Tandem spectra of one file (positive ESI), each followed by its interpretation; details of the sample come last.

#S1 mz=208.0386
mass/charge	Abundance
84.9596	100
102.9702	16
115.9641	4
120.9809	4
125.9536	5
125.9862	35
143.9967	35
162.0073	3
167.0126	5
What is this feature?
Reads as calcium adduct ion (CaC7H10N3O2+). Retention 5.8 min.

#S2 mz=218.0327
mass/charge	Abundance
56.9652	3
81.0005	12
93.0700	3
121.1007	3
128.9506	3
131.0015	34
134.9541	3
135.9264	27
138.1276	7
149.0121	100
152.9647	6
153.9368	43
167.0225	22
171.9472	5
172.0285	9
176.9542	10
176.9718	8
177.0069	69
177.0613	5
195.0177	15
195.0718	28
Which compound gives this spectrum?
Reads as metal adduct ion. A better scan would help confirm this. Retention 5.8 min.

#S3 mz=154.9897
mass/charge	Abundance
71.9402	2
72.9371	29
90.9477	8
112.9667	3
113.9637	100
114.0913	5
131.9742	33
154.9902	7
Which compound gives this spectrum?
Reads as inorganic or metal-containing ion. Retention 5.8 min.

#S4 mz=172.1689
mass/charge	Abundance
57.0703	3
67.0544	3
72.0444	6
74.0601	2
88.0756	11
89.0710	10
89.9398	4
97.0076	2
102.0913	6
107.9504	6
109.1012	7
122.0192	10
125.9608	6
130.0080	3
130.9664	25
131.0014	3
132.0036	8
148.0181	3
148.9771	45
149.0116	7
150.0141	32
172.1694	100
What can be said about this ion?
Likely formula C10H21NO ([M+H]+, ion C10H22NO+). Retention 5.8 min.

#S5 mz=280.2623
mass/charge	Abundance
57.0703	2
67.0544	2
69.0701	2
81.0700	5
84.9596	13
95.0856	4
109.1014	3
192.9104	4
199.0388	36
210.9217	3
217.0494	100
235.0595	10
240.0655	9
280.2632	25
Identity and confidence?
Ion formula probably C18H34NO+. A better scan would help confirm this. Some main peaks are unassigned, so the spectrum may be mixed. Retention 5.8 min.

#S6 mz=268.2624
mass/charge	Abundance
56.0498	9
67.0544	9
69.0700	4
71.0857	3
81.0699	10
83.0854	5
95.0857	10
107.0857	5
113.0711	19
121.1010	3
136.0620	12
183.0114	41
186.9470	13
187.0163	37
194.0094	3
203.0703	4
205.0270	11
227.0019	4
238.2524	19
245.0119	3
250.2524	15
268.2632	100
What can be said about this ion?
Composition C17H34NO+; not identified further. A better scan would help confirm this. Retention 5.8 min.

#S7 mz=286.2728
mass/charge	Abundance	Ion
56.0497	8	C3H6N+
57.0702	4
67.0545	9	C5H7+
81.0701	9	C6H9+
83.0856	4	C6H11+
95.0854	10	C7H11+
97.1014	4	C7H13+
109.1012	10	C8H13+
131.0016	12
149.0118	21
167.0227	4
204.9825	17
217.0496	9
221.0422	4
221.9955	17
222.9930	36
238.2527	26	C16H32N+ loss of CH4O2
245.0808	5
246.0094	5
250.2525	13	C17H32N+ loss of 2 H2O
268.2299	4
268.2630	100	C17H34NO+ loss of H2O
What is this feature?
Likely formula C17H35NO2 ([M+H]+, ion C17H36NO2+). Retention 5.8 min.

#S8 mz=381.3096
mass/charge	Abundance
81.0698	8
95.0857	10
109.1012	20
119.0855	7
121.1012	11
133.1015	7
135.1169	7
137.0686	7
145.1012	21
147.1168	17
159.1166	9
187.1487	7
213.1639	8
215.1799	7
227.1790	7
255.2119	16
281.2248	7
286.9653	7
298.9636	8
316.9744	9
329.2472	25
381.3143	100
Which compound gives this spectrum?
Ranked ion formulas (unconfirmed): C22H41N2O3+, score 0.19. Fragments with one fitting formula: 159.1166 C12H15+, 147.1168 C11H15+, 145.1012 C11H13+, 135.1169 C10H15+, 133.1015 C10H13+, 121.1012 C9H13+, 119.0855 C9H11+, 109.1012 C8H13+, 95.0857 C7H11+, 81.0698 C6H9+. Retention 5.9 min.

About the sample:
Organism: Nasua nasua
MS platform: Q Exactive
Method: LC-MS/MS, Q Exactive, DDA
Extract: 50% methanol
Material: feces
Dataset: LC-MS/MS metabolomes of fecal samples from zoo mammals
